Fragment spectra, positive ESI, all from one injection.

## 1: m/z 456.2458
86.097 100 C5H12N+
70.065 35 C4H8N+
185.129 19 C9H17N2O2+
206.118 18 C12H16NO2+
129.102 18 C6H13N2O+
72.081 16 C4H10N+
157.134 12 C8H17N2O+
294.217 12 C16H28N3O2+
456.249 10 C20H34N5O7+ (precursor)
169.134 9 C9H17N2O+
306.178 9
84.081 9 C5H10N+
87.100 8
226.119 8 C10H16N3O3+
163.039 7 C9H7O3+
243.146 7
215.139 7 C10H19N2O3+
209.092 6 C10H13N2O3+
306.680 6
277.191 5 C16H25N2O2+
197.128 5 C10H17N2O2+
173.092 4 C7H13N2O3+
186.132 4
136.076 4
69.070 3
311.171 3
116.071 3
110.071 3
-> Tentative composition C20H34N5O7+. The call may need more than this one scan. Estimated probability 0.58. tR 2.2 min.

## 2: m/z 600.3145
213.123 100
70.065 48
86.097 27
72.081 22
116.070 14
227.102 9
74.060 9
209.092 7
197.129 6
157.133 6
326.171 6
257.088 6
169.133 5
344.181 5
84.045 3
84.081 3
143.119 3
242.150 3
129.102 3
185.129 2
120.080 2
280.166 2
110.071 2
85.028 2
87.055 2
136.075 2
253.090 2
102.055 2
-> By mass alone: 116.070 C5H10NO2+, 86.097 C5H12N+, 74.060 C3H8NO+, 72.081 C4H10N+, 70.065 C4H8N+. Possible markers: 86.097 (leucine or isoleucine immonium), 70.065 (proline immonium). No confident formula. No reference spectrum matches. tR 1.8 min.

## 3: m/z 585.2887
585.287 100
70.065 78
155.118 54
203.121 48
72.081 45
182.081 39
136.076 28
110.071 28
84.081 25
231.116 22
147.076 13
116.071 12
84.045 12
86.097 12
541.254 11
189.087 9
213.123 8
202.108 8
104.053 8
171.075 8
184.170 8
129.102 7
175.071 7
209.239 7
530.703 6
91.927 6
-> By mass alone: 155.118 C8H15N2O+, 147.076 C5H11N2O3+, 136.076 C8H10NO+, 116.071 C5H10NO2+, 86.097 C5H12N+, 84.081 C5H10N+, 84.045 C4H6NO+, 72.081 C4H10N+, 70.065 C4H8N+. Possible markers: 136.076 (tyrosine immonium), 86.097 (leucine or isoleucine immonium), 84.081 (lysine or pipecolate immonium). No confident formula. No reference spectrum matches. tR 1.7 min.

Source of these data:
Organism or sample type: Mus musculus
MS platform: Q Exactive
Study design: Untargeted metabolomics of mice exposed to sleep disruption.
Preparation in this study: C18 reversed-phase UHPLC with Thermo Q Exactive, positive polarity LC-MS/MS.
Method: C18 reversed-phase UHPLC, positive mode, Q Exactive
Treatment: sleep disruption (group not specified)
Strain: C57BL/6N
Title: ONR MouseStudy
